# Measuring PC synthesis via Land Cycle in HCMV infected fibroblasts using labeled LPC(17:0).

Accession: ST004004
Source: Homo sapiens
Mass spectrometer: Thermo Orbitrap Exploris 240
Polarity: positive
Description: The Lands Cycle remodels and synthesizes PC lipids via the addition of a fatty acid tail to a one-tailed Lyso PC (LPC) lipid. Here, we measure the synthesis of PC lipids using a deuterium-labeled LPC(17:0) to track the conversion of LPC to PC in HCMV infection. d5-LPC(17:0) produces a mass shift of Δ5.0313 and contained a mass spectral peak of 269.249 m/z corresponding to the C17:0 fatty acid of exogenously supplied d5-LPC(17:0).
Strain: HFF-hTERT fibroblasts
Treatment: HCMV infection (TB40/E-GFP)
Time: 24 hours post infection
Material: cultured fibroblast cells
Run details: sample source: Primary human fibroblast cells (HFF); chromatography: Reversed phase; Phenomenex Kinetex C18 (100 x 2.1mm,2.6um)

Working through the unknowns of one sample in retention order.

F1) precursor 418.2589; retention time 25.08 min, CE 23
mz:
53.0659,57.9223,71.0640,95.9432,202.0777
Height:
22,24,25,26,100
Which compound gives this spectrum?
Ion formula probably C24H36NO5+.

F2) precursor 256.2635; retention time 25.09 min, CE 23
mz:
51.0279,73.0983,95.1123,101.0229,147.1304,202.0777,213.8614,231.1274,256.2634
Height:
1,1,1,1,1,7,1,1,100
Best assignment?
Ion formula probably C16H34NO+. Another ion of the same compound would help confirm this.

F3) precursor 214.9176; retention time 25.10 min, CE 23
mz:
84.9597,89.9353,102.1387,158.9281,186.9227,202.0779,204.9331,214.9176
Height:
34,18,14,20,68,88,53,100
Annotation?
Likely inorganic or metal-containing ion. A better scan would help confirm this.

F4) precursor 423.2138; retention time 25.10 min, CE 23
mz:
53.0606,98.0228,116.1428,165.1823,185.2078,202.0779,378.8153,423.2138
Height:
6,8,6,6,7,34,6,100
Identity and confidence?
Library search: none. No confident formula.

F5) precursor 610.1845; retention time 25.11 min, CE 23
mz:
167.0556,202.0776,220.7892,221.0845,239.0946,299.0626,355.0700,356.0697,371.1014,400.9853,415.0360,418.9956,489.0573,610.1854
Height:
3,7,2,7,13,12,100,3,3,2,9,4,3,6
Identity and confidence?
Likely siloxane background ion.

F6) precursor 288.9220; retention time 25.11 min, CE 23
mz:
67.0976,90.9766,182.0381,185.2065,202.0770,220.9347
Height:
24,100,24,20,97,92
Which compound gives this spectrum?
Likely inorganic or metal-containing ion. A better scan would help confirm this.

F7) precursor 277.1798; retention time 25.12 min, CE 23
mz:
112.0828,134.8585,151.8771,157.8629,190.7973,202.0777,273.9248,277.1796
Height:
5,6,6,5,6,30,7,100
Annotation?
Ion formula probably C17H25O3+. A better scan would help confirm this.

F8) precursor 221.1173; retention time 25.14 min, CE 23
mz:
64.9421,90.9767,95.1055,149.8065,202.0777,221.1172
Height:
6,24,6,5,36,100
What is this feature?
Ion formula probably C13H17O3+. May be an in-source fragment.

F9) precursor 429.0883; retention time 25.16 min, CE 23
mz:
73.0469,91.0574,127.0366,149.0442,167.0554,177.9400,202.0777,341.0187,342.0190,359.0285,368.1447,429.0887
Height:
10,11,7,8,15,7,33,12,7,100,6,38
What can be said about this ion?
Likely siloxane background ion.

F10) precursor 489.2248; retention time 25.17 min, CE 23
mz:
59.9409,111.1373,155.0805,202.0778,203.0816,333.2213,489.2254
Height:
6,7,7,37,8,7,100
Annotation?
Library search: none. No confident formula.

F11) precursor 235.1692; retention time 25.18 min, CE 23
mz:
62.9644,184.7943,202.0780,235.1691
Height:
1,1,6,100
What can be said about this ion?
Ion formula probably C15H23O2+.

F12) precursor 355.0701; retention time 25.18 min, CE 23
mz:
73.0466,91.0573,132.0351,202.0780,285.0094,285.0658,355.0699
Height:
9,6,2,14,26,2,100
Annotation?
Likely siloxane background ion.

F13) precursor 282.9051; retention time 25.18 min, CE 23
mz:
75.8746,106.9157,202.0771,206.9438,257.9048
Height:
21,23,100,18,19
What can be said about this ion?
Likely inorganic or metal-containing ion.

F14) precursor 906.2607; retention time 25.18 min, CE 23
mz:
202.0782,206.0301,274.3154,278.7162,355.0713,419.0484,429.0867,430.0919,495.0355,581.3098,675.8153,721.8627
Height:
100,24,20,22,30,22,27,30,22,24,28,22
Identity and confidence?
Likely siloxane background ion. A better scan would help confirm this.

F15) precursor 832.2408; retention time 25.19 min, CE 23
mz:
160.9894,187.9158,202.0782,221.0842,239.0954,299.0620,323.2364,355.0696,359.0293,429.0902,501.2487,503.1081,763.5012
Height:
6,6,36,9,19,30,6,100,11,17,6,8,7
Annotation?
Likely siloxane background ion.

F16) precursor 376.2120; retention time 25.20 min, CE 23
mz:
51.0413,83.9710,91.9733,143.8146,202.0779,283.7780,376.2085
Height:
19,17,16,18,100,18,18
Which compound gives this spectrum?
Ion formula probably C21H30NO5+. Another ion of the same compound would help confirm this.

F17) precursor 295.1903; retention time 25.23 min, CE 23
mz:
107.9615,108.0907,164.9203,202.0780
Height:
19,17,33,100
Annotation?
Ion formula probably C17H27O4+. Another ion of the same compound would help confirm this. Some main peaks are unassigned, so the spectrum may be mixed.

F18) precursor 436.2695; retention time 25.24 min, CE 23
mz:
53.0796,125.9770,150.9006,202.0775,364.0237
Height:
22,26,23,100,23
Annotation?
Ion formula probably C24H38NO6+.

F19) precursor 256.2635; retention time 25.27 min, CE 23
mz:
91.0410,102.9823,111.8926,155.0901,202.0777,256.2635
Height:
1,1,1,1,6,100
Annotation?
Ion formula probably C16H34NO+. Another ion of the same compound would help confirm this.

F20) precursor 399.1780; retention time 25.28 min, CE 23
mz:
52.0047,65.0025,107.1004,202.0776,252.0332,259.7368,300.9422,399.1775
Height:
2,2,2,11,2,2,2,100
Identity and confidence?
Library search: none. Formula candidates: C16H32O9P+ 0.20.

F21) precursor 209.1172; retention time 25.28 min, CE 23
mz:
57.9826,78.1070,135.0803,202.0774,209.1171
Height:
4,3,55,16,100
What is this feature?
Likely formula C12H16O3 ([M+H]+, ion C12H17O3+).
Annotated peaks: 135.0803 C9H11O+; 209.1171 C12H17O3+ (precursor)
Structure candidates for C12H16O3 [M+H]+, most likely first: ethyl 2-(4-methoxyphenyl)propanoate, CCOC(=O)C(C)c1ccc(OC)cc1, p=10%; something else, p=90%

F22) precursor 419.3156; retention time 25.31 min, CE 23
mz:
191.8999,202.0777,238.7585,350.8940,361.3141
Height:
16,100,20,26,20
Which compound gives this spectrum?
Ion formula probably C26H43O4+. The spectrum may be mixed.

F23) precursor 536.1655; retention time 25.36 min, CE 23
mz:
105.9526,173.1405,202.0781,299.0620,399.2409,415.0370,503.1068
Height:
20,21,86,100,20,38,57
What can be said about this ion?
Likely siloxane background ion.

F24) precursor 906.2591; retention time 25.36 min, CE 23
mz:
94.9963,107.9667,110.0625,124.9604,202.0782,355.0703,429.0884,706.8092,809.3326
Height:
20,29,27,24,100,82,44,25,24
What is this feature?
Likely siloxane background ion. A better scan would help confirm this.

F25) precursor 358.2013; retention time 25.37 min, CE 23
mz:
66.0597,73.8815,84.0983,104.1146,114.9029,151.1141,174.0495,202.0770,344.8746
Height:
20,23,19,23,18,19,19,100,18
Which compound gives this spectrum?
Ion formula probably C21H28NO4+. A better scan would help confirm this. Some main peaks are unassigned, so the spectrum may be mixed.

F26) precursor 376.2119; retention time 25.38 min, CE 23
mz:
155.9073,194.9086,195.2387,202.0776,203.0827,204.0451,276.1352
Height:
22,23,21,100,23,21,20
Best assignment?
Ion formula probably C21H30NO5+.
Annotated peaks: 276.1352 C16H20O4+•

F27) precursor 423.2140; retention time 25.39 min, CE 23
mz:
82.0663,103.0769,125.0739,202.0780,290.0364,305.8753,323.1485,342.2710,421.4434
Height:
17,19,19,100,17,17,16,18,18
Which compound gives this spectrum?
Ion formula probably C24H32NaO5+. Another ion of the same compound would help confirm this. Some main peaks are unassigned, so the spectrum may be mixed.

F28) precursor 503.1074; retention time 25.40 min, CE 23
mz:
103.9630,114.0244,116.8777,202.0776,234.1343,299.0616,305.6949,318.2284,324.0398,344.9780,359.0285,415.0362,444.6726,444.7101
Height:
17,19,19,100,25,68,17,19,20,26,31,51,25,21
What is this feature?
Likely siloxane background ion. A better scan would help confirm this.

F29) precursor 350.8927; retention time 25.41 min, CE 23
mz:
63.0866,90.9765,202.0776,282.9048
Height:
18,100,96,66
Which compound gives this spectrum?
Likely inorganic or metal-containing ion.
